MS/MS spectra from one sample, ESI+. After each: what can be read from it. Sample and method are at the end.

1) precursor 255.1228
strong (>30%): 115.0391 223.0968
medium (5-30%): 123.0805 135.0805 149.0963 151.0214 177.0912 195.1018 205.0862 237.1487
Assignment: Precursor loses CH4O to 223.0968, C2H4O2 to 195.1018, C5H8O4 to 123.0805. C13H19O5+; most likely C13H18O5 as [M+H]+. No structure assigned. RT 405 s.

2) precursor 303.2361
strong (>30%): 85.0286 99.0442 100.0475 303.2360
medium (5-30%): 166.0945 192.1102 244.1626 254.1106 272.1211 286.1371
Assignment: Precursor loses C3H9N to 244.1626. Fragments with one fitting formula: 99.0442 C5H7O2+, 85.0286 C4H5O2+. Formula: undetermined. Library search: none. RT 413 s.

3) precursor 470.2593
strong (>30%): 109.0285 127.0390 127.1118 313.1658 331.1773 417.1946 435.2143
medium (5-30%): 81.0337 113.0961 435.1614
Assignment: Fragments with one fitting formula: 127.1118 C8H15O+, 127.0390 C6H7O3+, 109.0285 C6H5O2+. Formula: undetermined. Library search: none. RT 395 s.

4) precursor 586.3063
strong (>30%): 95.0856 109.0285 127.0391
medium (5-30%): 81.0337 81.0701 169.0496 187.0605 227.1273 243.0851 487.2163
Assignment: Fragments with one fitting formula: 127.0391 C6H7O3+, 109.0285 C6H5O2+, 95.0856 C7H11+. Formula: undetermined. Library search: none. RT 388 s.

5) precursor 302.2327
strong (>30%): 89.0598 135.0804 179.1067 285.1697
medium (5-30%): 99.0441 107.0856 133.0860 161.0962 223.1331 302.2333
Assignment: C16H32NO4+; most likely C16H28O4 as [M+NH4]+. No structure assigned. A better scan would help confirm this. RT 416 s.

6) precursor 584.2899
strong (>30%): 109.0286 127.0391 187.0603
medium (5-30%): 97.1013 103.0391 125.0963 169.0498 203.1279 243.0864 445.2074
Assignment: Fragments with one fitting formula: 127.0391 C6H7O3+, 125.0963 C8H13O+, 109.0286 C6H5O2+. Formula: undetermined. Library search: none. RT 419 s.

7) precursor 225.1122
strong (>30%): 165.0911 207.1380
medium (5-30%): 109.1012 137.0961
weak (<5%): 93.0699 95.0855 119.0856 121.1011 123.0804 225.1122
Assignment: Precursor loses C2H4O2 to 165.0911. C12H17O4+; most likely C12H16O4 as [M+H]+. No structure assigned. RT 422 s.

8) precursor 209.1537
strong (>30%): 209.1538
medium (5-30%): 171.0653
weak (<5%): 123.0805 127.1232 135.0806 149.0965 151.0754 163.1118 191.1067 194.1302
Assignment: Precursor loses C2H6O to 163.1118. Best ion formula, uncertain: C13H21O2+. RT 334 s.

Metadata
Source given for the study: Ocean Environmental Samples
Mass spectrometer: Q Exactive
Method: Q Exactive LC-MS
Project: 220420 PlumesBlooms EnvMetabOrbi
Repository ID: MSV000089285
